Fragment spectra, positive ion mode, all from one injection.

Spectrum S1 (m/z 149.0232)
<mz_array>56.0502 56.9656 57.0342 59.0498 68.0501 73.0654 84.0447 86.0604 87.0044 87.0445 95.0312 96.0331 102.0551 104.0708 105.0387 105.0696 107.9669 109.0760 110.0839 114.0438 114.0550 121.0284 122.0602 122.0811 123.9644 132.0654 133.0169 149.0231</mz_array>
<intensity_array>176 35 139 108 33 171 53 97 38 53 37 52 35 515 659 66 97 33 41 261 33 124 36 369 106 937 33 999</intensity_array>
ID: By mass alone: 121.0284 C7H5O2+, 87.0445 C4H7O2+, 86.0604 C4H8NO+, 84.0447 C4H6NO+, 57.0342 C3H5O+. No formula scored well. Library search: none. RT 632 s.

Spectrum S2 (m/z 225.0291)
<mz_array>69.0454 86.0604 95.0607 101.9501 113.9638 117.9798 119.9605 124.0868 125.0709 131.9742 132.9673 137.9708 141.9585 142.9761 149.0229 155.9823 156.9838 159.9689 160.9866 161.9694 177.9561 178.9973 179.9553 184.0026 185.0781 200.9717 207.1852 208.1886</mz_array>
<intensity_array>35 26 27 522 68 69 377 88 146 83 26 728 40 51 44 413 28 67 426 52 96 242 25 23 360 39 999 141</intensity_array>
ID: No formula scored well. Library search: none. RT 633 s.

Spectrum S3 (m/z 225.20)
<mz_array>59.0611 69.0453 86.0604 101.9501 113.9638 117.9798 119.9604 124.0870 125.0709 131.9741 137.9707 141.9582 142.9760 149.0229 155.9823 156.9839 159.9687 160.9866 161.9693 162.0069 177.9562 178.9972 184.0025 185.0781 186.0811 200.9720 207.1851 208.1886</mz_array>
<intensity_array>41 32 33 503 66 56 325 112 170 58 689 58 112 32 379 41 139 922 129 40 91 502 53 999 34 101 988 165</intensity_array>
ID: No formula scored well. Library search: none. RT 633 s.

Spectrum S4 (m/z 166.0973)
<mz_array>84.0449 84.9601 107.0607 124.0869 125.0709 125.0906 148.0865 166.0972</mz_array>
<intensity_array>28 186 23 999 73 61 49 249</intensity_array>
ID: By mass alone: 125.0709 C6H9N2O+, 124.0869 C6H10N3+. No formula scored well. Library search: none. RT 634 s.

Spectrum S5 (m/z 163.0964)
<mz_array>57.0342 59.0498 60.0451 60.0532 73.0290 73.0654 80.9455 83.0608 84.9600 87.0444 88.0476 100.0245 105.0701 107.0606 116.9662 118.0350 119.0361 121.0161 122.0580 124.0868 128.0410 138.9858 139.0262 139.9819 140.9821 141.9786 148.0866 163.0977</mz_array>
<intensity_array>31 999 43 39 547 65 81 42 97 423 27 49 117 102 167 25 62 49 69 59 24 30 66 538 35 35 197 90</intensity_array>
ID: By mass alone: 124.0868 C6H10N3+, 107.0606 C6H7N2+, 87.0444 C4H7O2+, 73.0654 C4H9O+, 73.0290 C3H5O2+, 59.0498 C3H7O+. No formula scored well. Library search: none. RT 634 s.

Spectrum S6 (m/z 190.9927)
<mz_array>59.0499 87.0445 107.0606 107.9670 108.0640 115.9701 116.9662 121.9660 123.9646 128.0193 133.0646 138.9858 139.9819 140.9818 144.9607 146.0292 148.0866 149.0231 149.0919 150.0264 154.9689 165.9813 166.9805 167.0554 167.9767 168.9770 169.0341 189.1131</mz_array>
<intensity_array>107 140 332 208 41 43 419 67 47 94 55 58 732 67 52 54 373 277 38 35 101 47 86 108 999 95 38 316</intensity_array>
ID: Reads as inorganic or metal-containing ion. RT 635 s.

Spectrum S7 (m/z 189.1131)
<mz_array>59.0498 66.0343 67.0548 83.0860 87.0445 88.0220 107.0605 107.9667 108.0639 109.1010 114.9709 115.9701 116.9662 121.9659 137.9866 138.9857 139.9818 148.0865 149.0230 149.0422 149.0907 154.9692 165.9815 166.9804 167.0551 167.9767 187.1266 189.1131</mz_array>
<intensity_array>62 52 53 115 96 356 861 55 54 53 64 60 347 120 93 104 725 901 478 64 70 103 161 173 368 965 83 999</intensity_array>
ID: By mass alone: 109.1010 C8H13+, 107.0605 C6H7N2+, 87.0445 C4H7O2+, 83.0860 C6H11+, 67.0548 C5H7+, 66.0343 C4H4N+, 59.0498 C3H7O+. No formula scored well. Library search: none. RT 636 s.

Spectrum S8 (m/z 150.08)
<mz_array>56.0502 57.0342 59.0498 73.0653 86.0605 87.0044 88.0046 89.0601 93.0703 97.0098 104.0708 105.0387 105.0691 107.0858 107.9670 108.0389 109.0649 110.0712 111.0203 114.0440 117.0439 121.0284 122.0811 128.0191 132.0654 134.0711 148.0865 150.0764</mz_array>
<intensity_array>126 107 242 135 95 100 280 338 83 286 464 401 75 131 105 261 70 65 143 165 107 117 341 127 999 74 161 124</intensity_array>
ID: By mass alone: 109.0649 C7H9O+, 93.0703 C7H9+, 73.0653 C4H9O+. No formula scored well. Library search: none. RT 637 s.

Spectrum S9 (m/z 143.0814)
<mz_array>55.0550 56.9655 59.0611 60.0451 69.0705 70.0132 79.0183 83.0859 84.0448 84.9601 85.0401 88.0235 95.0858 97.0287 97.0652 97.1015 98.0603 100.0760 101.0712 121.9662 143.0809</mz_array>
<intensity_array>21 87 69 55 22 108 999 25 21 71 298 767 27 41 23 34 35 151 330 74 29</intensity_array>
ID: By mass alone: 101.0712 C4H9N2O+, 100.0760 C5H10NO+, 85.0401 C3H5N2O+, 60.0451 C2H6NO+, 59.0611 C2H7N2+. No formula scored well. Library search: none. RT 637 s.

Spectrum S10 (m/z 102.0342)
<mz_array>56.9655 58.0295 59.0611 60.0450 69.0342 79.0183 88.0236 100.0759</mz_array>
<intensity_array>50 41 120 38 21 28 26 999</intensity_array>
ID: No formula scored well. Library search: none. RT 638 s.

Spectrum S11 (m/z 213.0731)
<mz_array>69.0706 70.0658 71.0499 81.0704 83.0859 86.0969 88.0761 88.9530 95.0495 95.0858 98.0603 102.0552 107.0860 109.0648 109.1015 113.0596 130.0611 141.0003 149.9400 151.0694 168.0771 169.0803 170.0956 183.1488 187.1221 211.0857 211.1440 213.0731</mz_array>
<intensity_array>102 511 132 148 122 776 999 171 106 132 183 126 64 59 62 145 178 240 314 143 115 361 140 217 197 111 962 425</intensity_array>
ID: By mass alone: 168.0771 C7H10N3O2+, 113.0596 C6H9O2+, 83.0859 C6H11+, 81.0704 C6H9+, 71.0499 C4H7O+, 69.0706 C5H9+. No formula scored well. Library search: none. RT 638 s.

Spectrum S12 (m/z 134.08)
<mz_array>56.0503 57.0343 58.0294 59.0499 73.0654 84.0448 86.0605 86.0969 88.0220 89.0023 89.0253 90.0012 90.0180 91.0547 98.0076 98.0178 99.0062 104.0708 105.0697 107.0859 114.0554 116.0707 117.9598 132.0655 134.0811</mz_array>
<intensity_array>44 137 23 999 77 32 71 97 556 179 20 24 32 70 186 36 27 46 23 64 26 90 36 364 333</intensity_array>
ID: By mass alone: 132.0655 C5H10NO3+, 116.0707 C5H10NO2+, 86.0969 C5H12N+, 86.0605 C4H8NO+, 73.0654 C4H9O+. No formula scored well. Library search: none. RT 639 s.

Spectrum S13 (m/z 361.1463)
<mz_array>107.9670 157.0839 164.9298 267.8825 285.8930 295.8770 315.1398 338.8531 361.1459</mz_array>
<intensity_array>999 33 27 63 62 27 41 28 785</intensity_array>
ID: No formula scored well. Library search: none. RT 639 s.

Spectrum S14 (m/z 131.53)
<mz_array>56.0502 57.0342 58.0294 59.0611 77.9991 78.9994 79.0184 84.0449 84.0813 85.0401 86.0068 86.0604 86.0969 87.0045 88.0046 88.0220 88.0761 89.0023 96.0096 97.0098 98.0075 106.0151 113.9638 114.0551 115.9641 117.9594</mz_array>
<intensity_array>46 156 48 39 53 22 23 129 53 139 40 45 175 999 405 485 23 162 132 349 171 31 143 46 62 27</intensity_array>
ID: No formula scored well. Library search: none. RT 639 s.

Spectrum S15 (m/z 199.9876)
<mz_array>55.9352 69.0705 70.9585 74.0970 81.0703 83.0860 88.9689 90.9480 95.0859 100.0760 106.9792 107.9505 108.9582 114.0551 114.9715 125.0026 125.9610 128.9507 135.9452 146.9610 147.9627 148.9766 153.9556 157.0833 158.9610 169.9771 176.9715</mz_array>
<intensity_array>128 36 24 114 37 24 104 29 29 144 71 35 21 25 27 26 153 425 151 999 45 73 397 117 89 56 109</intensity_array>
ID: Reads as inorganic or metal-containing ion. RT 640 s.

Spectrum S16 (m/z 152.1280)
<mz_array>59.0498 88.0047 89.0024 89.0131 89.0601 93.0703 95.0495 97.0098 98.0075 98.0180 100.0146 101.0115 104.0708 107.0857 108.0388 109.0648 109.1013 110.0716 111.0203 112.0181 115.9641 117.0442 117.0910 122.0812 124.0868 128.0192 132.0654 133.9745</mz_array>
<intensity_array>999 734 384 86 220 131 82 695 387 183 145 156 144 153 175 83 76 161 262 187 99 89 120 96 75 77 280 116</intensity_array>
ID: By mass alone: 122.0812 C4H12NO3+. No formula scored well. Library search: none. RT 641 s.

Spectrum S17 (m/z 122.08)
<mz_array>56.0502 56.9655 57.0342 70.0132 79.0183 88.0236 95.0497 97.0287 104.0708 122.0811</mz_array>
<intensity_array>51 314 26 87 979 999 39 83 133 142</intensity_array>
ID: By mass alone: 104.0708 C4H10NO2+. No formula scored well. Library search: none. RT 642 s.

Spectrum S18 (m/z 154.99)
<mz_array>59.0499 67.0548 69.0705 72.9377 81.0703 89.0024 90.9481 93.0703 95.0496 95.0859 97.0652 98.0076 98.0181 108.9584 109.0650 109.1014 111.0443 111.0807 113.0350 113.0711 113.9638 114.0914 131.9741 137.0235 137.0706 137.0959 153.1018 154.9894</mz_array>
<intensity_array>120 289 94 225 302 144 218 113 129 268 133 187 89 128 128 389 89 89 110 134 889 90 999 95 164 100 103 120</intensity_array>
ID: Probably not a sample metabolite as such: iron adduct ion, FeC4H7N2O+. A better scan would help confirm this. RT 642 s.

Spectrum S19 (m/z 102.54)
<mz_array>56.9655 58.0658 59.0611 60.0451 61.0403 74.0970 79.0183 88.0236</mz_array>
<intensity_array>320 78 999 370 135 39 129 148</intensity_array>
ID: No formula scored well. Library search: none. RT 643 s.

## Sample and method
Organism: Nostoc punctiforme
Mass spectrometer: Q Exactive
Preparation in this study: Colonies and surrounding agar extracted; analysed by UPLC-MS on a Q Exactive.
Extract: colony and surrounding agar
Medium: BG11 agar (with nitrogen)
Strain: ATCC 29133 (PCC 73102)
Genotype: pks2 knockout
Data set: Nostoc punctiforme ATCC 29133
Repository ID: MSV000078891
